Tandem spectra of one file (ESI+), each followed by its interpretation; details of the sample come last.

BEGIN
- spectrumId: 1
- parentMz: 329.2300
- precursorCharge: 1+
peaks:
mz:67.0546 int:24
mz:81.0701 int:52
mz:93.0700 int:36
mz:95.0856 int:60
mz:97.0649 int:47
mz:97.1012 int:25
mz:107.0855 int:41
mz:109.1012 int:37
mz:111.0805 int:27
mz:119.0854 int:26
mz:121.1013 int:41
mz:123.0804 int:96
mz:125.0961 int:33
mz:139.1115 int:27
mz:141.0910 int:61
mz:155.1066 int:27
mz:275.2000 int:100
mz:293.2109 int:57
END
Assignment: A weak lead: FA 18:2;O3, C18H32O5, [M+H]+. tR 3.1 min.
Peaks: 67.0546 C5H7+; 81.0701 C6H9+; 93.0700 C7H9+; 95.0856 C7H11+; 97.0649 C6H9O+; 97.1012 C7H13+; 107.0855 C8H11+; 109.1012 C8H13+; 111.0805 C7H11O+; 119.0854 C9H11+; 121.1013 C9H13+; 123.0804 C8H11O+; 125.0961 C8H13O+; 139.1115 C9H15O+ (loss of C9H18O4); 141.0910 C8H13O2+ (loss of C10H20O3); 155.1066 C9H15O2+ (loss of C9H18O3); 275.2000 C18H27O2+ (loss of 3 H2O); 293.2109 C18H29O3+ (loss of 2 H2O)

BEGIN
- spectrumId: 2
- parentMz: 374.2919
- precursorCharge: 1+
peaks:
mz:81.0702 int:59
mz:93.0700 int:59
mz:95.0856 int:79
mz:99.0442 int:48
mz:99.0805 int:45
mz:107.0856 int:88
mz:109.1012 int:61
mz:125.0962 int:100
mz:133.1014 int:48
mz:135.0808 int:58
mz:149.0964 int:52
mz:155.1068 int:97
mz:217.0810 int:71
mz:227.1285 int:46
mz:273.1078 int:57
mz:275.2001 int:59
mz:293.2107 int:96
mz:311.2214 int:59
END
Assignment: Best ion formula, uncertain: C20H40NO5+. tR 3.1 min.
Peaks: 81.0702 C6H9+; 93.0700 C7H9+; 95.0856 C7H11+; 99.0442 C5H7O2+; 99.0805 C6H11O+; 107.0856 C8H11+; 109.1012 C8H13+; 125.0962 C8H13O+; 133.1014 C10H13+; 135.0808 C9H11O+; 149.0964 C10H13O+; 155.1068 C9H15O2+; 275.2001 C18H27O2+ (loss of C2H13NO3); 293.2107 C18H29O3+ (loss of C2H11NO2); 311.2214 C18H31O4+ (loss of C2H9NO)

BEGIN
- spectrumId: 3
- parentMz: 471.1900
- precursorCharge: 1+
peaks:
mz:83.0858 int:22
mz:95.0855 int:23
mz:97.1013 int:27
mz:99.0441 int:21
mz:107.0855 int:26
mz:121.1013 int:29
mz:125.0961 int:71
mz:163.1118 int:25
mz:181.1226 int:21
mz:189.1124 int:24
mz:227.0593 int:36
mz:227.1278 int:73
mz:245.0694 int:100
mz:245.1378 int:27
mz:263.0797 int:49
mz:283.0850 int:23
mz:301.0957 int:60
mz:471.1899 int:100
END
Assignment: By mass alone: 121.1013 C9H13+, 107.0855 C8H11+, 97.1013 C7H13+, 95.0855 C7H11+, 83.0858 C6H11+. tR 3.1 min.

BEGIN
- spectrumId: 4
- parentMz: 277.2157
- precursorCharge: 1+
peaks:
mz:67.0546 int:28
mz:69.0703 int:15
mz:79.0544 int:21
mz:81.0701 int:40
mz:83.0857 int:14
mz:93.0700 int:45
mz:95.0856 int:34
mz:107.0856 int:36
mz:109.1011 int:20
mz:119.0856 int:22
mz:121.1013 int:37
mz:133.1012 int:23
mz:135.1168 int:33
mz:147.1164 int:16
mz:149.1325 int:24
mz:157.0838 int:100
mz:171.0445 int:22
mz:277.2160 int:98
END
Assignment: The ion is C18H29O2+. Likely class: Fatty Acyls. tR 3.1 min.
Peaks: 67.0546 C5H7+; 69.0703 C5H9+; 79.0544 C6H7+ (loss of C12H22O2); 81.0701 C6H9+ (loss of C12H20O2); 83.0857 C6H11+ (loss of C12H18O2); 93.0700 C7H9+ (loss of C11H20O2); 95.0856 C7H11+ (loss of C11H18O2); 107.0856 C8H11+ (loss of C10H18O2); 109.1011 C8H13+ (loss of C10H16O2); 119.0856 C9H11+ (loss of C9H18O2); 121.1013 C9H13+ (loss of C9H16O2); 133.1012 C10H13+ (loss of C8H16O2); 135.1168 C10H15+ (loss of C8H14O2); 147.1164 C11H15+ (loss of C7H14O2); 149.1325 C11H17+ (loss of C7H12O2); 277.2160 C18H29O2+ precursor

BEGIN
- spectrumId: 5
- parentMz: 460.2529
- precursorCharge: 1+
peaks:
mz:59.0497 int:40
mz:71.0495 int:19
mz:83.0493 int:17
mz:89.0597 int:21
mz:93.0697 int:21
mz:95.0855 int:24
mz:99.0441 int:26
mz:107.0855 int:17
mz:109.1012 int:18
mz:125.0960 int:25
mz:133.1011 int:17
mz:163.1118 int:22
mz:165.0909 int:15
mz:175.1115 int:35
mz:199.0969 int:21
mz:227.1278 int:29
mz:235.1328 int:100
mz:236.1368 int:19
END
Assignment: Best ion formula, uncertain: C22H38NO9+. tR 3.1 min.
Peaks: 59.0497 C3H7O+; 71.0495 C4H7O+; 83.0493 C5H7O+; 89.0597 C4H9O2+; 93.0697 C7H9+; 95.0855 C7H11+; 99.0441 C5H7O2+; 107.0855 C8H11+; 109.1012 C8H13+; 125.0960 C8H13O+; 133.1011 C10H13+; 163.1118 C11H15O+; 165.0909 C10H13O2+; 175.1115 C12H15O+; 199.0969 C10H15O4+; 227.1278 C12H19O4+; 235.1328 C14H19O3+

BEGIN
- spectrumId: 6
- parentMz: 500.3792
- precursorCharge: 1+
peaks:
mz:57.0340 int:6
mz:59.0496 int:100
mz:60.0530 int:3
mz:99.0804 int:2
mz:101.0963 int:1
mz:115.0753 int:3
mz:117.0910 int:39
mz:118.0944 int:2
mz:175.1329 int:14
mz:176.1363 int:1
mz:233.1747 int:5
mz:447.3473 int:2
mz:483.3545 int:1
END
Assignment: [M+NH4]+ of C24H50O9, probably PPG (8), CC(O)COC(C)COC(C)COC(C)COC(C)COC(C)COC(C)COC(C)CO. Likely class: Organooxygen compounds. tR 3.1 min.
Possible structures for C24H50O9 [M+NH4]+ (probability): 0.72 PPG (8), CC(O)COC(C)COC(C)COC(C)COC(C)COC(C)COC(C)COC(C)CO; 0.06 CC(O)COC(C)COC(C)COC(C)COCC(C)OCC(C)OCC(C)OCC(C)O; 0.22 not listed
Peaks: 57.0340 C3H5O+; 59.0496 C3H7O+; 117.0910 C6H13O2+; 175.1329 C9H19O3+; 233.1747 C12H25O4+

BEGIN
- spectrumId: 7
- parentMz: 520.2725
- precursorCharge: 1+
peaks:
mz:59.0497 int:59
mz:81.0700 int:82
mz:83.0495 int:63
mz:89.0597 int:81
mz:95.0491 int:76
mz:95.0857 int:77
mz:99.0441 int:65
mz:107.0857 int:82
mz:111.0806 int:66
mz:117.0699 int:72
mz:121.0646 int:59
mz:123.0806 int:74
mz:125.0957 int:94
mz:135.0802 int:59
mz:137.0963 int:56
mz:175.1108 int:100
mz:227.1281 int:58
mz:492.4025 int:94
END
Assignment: By mass alone: 137.0963 C9H13O+, 123.0806 C8H11O+, 117.0699 C9H9+, 111.0806 C7H11O+, 107.0857 C8H11+, 95.0857 C7H11+, 89.0597 C4H9O2+, 83.0495 C5H7O+, 81.0700 C6H9+, 59.0497 C3H7O+. tR 3.1 min.

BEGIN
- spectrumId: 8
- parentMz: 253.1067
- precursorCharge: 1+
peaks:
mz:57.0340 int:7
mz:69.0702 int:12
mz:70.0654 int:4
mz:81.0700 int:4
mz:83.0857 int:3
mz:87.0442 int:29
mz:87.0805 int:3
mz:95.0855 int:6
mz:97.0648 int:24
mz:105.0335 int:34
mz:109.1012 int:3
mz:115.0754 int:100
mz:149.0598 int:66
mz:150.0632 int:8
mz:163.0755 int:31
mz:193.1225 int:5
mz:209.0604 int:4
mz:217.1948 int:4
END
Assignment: Ion C13H17O5+, likely [M+H]+ of C13H16O5; structure open. tR 3.1 min.
Peaks: 57.0340 C3H5O+ (loss of C10H12O4); 69.0702 C5H9+ (loss of C8H8O5); 81.0700 C6H9+ (loss of C7H8O5); 87.0442 C4H7O2+ (loss of C9H10O3); 95.0855 C7H11+ (loss of C6H6O5); 97.0648 C6H9O+ (loss of C7H8O4); 105.0335 C7H5O+ (loss of C6H12O4); 115.0754 C6H11O2+ (loss of C7H6O3); 149.0598 C9H9O2+ (loss of C4H8O3); 163.0755 C10H11O2+ (loss of C3H6O3)

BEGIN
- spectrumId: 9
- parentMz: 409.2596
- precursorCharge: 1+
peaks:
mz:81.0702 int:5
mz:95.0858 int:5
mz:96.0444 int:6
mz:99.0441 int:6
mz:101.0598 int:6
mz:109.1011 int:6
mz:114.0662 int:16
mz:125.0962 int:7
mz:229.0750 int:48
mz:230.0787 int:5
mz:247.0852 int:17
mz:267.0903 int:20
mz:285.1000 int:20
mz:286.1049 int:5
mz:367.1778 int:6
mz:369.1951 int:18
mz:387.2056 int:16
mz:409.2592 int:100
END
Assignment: Best ion formula, uncertain: C23H37O6+. This spectrum alone may not be enough to confirm it. Some main peaks are unassigned, so the spectrum may be mixed. tR 3.1 min.

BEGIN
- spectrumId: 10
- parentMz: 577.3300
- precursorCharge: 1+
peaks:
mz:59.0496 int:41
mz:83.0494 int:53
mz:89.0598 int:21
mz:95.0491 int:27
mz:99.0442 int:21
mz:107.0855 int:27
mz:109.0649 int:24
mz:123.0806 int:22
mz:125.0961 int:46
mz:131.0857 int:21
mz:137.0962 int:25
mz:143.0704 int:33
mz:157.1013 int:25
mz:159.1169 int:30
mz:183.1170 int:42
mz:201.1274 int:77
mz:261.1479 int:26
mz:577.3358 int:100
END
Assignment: Candidate ion formulas, none certain: C39H45O4+ (100% of fragment height). By mass alone: 159.1169 C12H15+, 157.1013 C12H13+, 143.0704 C7H11O3+, 137.0962 C9H13O+, 131.0857 C10H11+, 123.0806 C8H11O+, 107.0855 C8H11+, 99.0442 C5H7O2+, 89.0598 C4H9O2+, 83.0494 C5H7O+, 59.0496 C3H7O+. tR 3.2 min.

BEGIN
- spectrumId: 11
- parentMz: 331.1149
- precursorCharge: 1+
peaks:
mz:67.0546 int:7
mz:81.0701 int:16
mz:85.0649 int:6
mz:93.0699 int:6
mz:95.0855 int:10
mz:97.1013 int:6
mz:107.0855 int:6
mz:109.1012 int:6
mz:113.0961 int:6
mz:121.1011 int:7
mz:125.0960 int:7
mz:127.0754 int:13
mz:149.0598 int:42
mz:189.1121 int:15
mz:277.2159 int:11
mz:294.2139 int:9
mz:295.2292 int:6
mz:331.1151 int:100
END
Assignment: Ion C16H20NaO6+, likely [M+Na]+ of C16H20O6; structure open. Likely class: Benzene and substituted derivatives. Another ion of the same compound would help confirm this. tR 3.1 min.
Peaks: 67.0546 C5H7+; 81.0701 C6H9+; 85.0649 C5H9O+; 93.0699 C7H9+; 95.0855 C7H11+; 97.1013 C7H13+; 107.0855 C8H11+; 109.1012 C8H13+; 113.0961 C7H13O+; 121.1011 C9H13+; 125.0960 C8H13O+; 127.0754 C7H11O2+; 149.0598 C9H9O2+ (loss of C7H11NaO4); 189.1121 C9H17O4+ (loss of C7H3NaO2); 331.1151 C16H20NaO6+ precursor

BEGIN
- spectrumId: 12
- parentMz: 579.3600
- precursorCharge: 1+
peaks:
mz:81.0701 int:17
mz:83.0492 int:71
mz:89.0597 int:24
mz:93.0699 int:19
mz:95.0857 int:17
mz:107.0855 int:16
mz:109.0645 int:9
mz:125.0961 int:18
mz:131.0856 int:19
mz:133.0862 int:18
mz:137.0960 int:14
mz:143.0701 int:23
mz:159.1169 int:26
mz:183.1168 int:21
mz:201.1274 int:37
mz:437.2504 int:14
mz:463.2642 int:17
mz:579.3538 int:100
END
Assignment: By mass alone: 159.1169 C12H15+, 133.0862 C6H13O3+, 131.0856 C10H11+, 107.0855 C8H11+, 95.0857 C7H11+, 93.0699 C7H9+, 89.0597 C4H9O2+, 83.0492 C5H7O+, 81.0701 C6H9+. tR 3.1 min.

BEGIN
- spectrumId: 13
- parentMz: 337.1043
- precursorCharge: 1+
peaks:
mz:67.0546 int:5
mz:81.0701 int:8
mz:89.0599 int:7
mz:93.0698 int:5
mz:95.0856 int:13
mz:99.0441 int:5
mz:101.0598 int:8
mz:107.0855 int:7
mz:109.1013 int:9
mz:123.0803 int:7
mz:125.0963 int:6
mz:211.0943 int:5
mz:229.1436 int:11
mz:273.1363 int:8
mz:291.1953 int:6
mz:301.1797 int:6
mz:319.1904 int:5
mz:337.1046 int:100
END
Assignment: Best ion formula, uncertain: C15H22KO6+. This scan alone may not settle the call. tR 3.1 min.
Peaks: 67.0546 C5H7+; 81.0701 C6H9+; 89.0599 C4H9O2+; 93.0698 C7H9+; 95.0856 C7H11+; 99.0441 C5H7O2+; 101.0598 C5H9O2+; 107.0855 C8H11+; 109.1013 C8H13+; 123.0803 C8H11O+; 125.0963 C8H13O+; 229.1436 C12H21O4+ (loss of C3HKO2); 337.1046 C15H22KO6+ precursor

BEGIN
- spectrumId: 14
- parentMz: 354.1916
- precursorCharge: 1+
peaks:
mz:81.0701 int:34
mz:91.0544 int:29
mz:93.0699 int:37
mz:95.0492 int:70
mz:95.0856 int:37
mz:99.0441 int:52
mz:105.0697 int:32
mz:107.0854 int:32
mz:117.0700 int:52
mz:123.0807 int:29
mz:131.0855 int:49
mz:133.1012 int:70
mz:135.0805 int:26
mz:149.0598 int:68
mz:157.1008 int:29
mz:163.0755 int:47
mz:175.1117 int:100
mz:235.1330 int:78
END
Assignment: The ion is C18H28NO6+. This scan alone may not settle the call. tR 3.1 min.
Peaks: 81.0701 C6H9+; 91.0544 C7H7+; 93.0699 C7H9+; 95.0492 C6H7O+; 95.0856 C7H11+; 99.0441 C5H7O2+; 105.0697 C8H9+; 107.0854 C8H11+; 117.0700 C9H9+; 123.0807 C8H11O+; 131.0855 C10H11+; 133.1012 C10H13+; 135.0805 C9H11O+; 149.0598 C9H9O2+; 157.1008 C12H13+ (loss of C6H15NO6); 163.0755 C10H11O2+ (loss of C8H17NO4); 175.1117 C12H15O+ (loss of C6H13NO5); 235.1330 C14H19O3+ (loss of C4H9NO3)

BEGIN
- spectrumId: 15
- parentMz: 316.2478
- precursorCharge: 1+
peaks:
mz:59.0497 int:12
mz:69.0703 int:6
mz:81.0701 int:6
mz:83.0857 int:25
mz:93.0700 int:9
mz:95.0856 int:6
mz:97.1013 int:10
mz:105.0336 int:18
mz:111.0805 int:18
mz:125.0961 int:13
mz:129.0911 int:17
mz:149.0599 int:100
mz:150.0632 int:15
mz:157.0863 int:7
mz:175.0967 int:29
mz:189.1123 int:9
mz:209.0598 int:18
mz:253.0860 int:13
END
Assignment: Best ion formula, uncertain: C17H34NO4+. This scan alone may not settle the call. tR 3.2 min.
Peaks: 59.0497 C3H7O+; 69.0703 C5H9+; 81.0701 C6H9+; 83.0857 C6H11+; 93.0700 C7H9+; 95.0856 C7H11+; 97.1013 C7H13+; 105.0336 C7H5O+; 111.0805 C7H11O+; 125.0961 C8H13O+ (loss of C9H21NO3); 129.0911 C7H13O2+ (loss of C10H21NO2); 149.0599 C9H9O2+ (loss of C8H25NO2); 157.0863 C8H13O3+ (loss of C9H21NO); 175.0967 C8H15O4+ (loss of C9H19N); 189.1123 C9H17O4+ (loss of C8H17N)

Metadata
Species: Homo sapiens
Instrument: Q Exactive
Study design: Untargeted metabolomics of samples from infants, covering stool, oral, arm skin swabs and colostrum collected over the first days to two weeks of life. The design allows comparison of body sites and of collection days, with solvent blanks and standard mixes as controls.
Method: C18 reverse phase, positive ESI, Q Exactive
Extract: ethanol-water (9:1)
Material: colostrum
Tags: SEED, untargeted metabolomics, fecal
